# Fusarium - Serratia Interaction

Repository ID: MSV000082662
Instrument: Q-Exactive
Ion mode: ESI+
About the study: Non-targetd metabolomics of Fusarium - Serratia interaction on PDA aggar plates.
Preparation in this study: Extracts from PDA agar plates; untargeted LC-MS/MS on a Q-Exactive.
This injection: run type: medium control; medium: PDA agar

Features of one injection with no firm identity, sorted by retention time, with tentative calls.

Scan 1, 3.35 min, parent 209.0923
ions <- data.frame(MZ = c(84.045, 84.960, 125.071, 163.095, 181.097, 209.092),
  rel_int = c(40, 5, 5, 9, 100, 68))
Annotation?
[M+H-H2O]+ of C10H14N2O4; a weak lead is Cyclo(Pro-Glu), O=C(O)CCC1NC(=O)C2CCCN2C1=O or something close to it. Confidence 0.51.
Peaks:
- 209.092 precursor
- 181.097 C9H13N2O2+ loss of CO
- 125.071 C6H9N2O+ loss of C4H4O2
- 84.045 C4H6NO+
Structure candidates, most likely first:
- Cyclo(Pro-Glu), O=C(O)CCC1NC(=O)C2CCCN2C1=O as [M+H-H2O]+ (0.51)
- 1,7-diazatricyclo[7.3.0.03,7]dodecane-2,6,8-trione, O=C1C2CCC(=O)N2C(=O)C2CCCN12 as [M+H]+ (0.05)
- something else (0.44)

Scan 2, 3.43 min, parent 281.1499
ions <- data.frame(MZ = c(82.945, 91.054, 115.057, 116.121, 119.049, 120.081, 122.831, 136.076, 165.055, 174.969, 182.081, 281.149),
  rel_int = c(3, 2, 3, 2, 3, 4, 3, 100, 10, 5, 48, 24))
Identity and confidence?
Ion C14H21N2O4+, likely [M+H]+ of C14H20N2O4; structure open. Confidence 0.96.
Peaks:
- 281.149 precursor
- 182.081 C9H12NO3+ loss of C5H9NO
- 165.055 C9H9O3+
- 136.076 C8H10NO+
- 120.081 C8H10N+
Structure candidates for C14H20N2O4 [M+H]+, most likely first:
- Val-Tyr, CC(C)C(N)C(=O)NC(Cc1ccc(O)cc1)C(=O)O (0.13)
- 2-(5-aminopentanoylamino)-3-(4-hydroxyphenyl)propanoic acid, NCCCCC(=O)NC(Cc1ccc(O)cc1)C(=O)O (0.09)
- Tyrosyl-Valine, CC(C)C(NC(=O)C(N)Cc1ccc(O)cc1)C(=O)O (0.06)
- something else (0.72)

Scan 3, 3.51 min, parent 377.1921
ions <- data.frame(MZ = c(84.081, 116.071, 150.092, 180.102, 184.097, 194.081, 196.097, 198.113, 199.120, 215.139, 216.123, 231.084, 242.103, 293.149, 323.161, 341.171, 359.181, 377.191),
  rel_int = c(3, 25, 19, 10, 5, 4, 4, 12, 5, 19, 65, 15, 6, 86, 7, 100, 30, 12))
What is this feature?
Ion C16H29N2O8+, likely [M+H]+ of C16H28N2O8; structure open. Confidence 0.90.
Peaks:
- 377.191 precursor
- 359.181 C16H27N2O7+ loss of H2O
- 341.171 C16H25N2O6+ loss of 2 H2O
- 323.161 C16H23N2O5+ loss of 3 H2O
- 293.149 C15H21N2O4+ loss of CH8O4
- 242.103 C11H16NO5+
- 216.123 C10H18NO4+
- 215.139 C10H19N2O3+
- 198.113 C10H16NO3+
- 194.081 C10H12NO3+
- 184.097 C9H14NO3+
- 180.102 C10H14NO2+
- 150.092 C9H12NO+
- 116.071 C5H10NO2+
Structure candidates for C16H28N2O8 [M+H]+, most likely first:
- CC(C)C(NCC(=O)C(O)C(O)C(O)CO)C(=O)N1CCCC1C(=O)O (in silico) (0.09)
- CC(C)C(NCC1(O)OC(CO)C(O)C1O)C(=O)N1CCCC1C(=O)O (in silico) (0.05)
- something else (0.86)

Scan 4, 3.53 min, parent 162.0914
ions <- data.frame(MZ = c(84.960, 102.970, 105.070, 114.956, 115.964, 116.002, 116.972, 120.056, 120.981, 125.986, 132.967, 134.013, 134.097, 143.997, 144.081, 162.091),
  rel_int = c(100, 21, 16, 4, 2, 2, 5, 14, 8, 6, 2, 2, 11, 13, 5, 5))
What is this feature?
Composition C10H12NO+; not identified further. May be an in-source fragment. Some main peaks are unassigned, so the spectrum may be mixed.

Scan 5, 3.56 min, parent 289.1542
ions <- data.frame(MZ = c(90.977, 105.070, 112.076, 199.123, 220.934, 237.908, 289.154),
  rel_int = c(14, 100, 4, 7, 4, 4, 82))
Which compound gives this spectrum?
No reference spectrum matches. Ranked ion formulas (unconfirmed): C16H21N2O3+ (score 0.72, explains 68%). Top candidate: [M+H]+ of C16H20N2O3. Assuming C16H21N2O3+: main product ions: 199.123 C13H15N2+, 105.070 C8H9+.

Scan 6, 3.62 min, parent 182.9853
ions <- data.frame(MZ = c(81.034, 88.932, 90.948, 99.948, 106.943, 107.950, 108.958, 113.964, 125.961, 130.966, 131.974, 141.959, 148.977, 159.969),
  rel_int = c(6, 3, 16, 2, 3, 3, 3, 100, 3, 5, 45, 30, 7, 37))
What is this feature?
Likely inorganic or metal-containing ion. Confidence 0.80.

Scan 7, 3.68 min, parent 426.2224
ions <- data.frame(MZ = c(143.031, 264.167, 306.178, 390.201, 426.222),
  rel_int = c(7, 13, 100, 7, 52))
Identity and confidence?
Ion C18H33N3NaO7+, likely [M+Na]+ of C18H33N3O7; structure open. Another ion of the same compound would help confirm this. Confidence 0.83.
Peaks:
- 426.222 precursor
- 306.178 C14H25N3NaO3+
- 143.031 C4H8NaO4+

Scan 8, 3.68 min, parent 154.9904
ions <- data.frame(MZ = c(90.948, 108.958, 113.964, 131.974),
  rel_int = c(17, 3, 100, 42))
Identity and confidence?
Likely inorganic or metal-containing ion. Confidence 0.80.

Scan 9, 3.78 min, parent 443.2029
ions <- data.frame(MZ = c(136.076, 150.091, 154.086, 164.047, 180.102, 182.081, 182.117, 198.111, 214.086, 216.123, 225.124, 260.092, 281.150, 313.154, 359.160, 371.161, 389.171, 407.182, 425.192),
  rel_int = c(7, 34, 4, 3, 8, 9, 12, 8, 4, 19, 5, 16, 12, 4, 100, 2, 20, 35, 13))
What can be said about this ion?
Ion C20H31N2O9+, likely [M+H]+ of C20H30N2O9; structure open. Confidence 0.84.
Peaks:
- 425.192 C20H29N2O8+ loss of H2O
- 407.182 C20H27N2O7+ loss of 2 H2O
- 389.171 C20H25N2O6+ loss of 3 H2O
- 359.160 C19H23N2O5+ loss of CH8O4
- 313.154 C18H21N2O3+
- 281.150 C14H21N2O4+
- 225.124 C11H17N2O3+
- 216.123 C10H18NO4+
- 182.117 C10H16NO2+
- 182.081 C9H12NO3+
- 180.102 C10H14NO2+
- 150.091 C9H12NO+
- 136.076 C8H10NO+
Structure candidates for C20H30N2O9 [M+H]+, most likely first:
- CC(C)C(NCC1(O)OCC(O)C(O)C1O)C(=O)NC(Cc1ccc(O)cc1)C(=O)O (0.10)
- CC(C)C(NCC(=O)C(O)C(O)C(O)CO)C(=O)NC(Cc1ccc(O)cc1)C(=O)O (in silico) (0.06)
- something else (0.84)

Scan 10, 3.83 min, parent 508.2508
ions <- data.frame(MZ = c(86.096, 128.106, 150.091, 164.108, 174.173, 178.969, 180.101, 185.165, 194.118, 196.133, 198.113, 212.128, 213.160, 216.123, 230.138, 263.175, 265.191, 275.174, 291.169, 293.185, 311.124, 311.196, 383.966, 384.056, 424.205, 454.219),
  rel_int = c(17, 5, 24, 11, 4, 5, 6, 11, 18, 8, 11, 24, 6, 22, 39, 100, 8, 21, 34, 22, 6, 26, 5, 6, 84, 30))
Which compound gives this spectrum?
Ion C21H38N3O11+, likely [M+H]+ of C21H37N3O11; structure open. Confidence 0.87.
Peaks:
- 454.219 C21H32N3O8+ loss of 3 H2O
- 311.196 C16H27N2O4+
- 293.185 C16H25N2O3+
- 275.174 C16H23N2O2+
- 265.191 C15H25N2O2+
- 263.175 C15H23N2O2+
- 230.138 C11H20NO4+
- 216.123 C10H18NO4+
- 213.160 C11H21N2O2+
- 212.128 C11H18NO3+
- 198.113 C10H16NO3+
- 196.133 C11H18NO2+
- 194.118 C11H16NO2+
- 185.165 C10H21N2O+
- 180.101 C10H14NO2+
- 164.108 C10H14NO+
- 150.091 C9H12NO+
- 128.106 C7H14NO+
- 86.096 C5H12N+

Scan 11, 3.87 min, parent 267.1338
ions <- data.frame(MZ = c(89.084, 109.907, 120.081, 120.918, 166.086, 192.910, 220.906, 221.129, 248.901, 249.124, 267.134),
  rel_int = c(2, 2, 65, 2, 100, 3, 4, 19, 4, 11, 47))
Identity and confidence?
Likely H-Thr-Phe-OH, CC(O)C(N)C(=O)NC(Cc1ccccc1)C(=O)O or a close isomer (C13H18N2O4, [M+H]+). Confidence 0.85.
Peaks:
- 267.134 precursor
- 249.124 C13H17N2O3+ loss of H2O
- 221.129 C12H17N2O2+ loss of CH2O2
- 166.086 C9H12NO2+
- 120.081 C8H10N+
Structure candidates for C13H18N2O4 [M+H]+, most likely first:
- H-Thr-Phe-OH, CC(O)C(N)C(=O)NC(Cc1ccccc1)C(=O)O (0.85)
- something else (0.15)

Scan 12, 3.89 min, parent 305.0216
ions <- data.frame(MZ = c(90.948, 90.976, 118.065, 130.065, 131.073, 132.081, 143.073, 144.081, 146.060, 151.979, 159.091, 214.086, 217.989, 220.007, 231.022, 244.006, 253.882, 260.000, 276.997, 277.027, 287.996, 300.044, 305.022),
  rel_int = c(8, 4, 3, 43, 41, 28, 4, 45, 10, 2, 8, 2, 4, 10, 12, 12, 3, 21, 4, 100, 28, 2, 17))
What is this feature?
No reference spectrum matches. No confident formula. Precursor loses NH3 to 287.996, CO to 277.027, CH3NO to 260.000, C2H2O3 to 231.022. Small ions: 130.065 C9H8N+. Often a marker: 130.065 (indole methylene); isomers are possible.

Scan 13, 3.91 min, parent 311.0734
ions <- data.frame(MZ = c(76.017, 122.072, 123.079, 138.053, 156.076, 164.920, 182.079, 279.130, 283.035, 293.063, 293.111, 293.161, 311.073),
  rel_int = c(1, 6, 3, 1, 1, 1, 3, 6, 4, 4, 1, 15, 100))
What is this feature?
Tentative composition C12H16NaO8+. Another ion of the same compound would help confirm this.

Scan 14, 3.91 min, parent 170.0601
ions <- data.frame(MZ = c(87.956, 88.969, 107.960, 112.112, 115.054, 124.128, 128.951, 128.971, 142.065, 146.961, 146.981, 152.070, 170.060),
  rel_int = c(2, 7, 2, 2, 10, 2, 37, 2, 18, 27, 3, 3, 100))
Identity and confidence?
Tentatively Indoleacrylic acid, O=C(O)C=Cc1c[nH]c2ccccc12 (C11H9NO2, [M+H-H2O]+).

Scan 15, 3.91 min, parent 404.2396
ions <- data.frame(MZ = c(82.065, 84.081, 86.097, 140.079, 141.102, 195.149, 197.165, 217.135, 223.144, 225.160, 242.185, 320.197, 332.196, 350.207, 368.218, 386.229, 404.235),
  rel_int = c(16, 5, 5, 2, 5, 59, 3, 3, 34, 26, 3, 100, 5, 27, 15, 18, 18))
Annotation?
Ion C18H34N3O7+, likely [M+H]+ of C18H33N3O7; structure open. Confidence 0.89.
Peaks:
- 404.235 precursor
- 386.229 C18H32N3O6+ loss of H2O
- 368.218 C18H30N3O5+ loss of 2 H2O
- 350.207 C18H28N3O4+ loss of 3 H2O
- 332.196 C18H26N3O3+ loss of H8O4
- 320.197 C17H26N3O3+ loss of CH8O4
- 225.160 C12H21N2O2+
- 223.144 C12H19N2O2+
- 195.149 C11H19N2O+
- 141.102 C7H13N2O+
- 86.097 C5H12N+
- 84.081 C5H10N+
- 82.065 C5H8N+
